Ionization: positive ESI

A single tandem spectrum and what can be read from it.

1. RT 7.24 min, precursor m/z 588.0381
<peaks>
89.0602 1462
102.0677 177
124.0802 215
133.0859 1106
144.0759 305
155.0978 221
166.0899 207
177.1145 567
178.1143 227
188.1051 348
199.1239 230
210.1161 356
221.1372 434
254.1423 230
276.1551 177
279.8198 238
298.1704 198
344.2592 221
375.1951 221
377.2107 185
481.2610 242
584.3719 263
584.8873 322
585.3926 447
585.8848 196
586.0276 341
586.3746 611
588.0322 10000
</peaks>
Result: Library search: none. Formula: undetermined. By mass alone: 133.0859 C6H13O3+, 89.0602 C4H9O2+. Commonly read as 133.0859 (polyethylene glycol unit), 89.0602 (polyethylene glycol unit), though other structures fit.
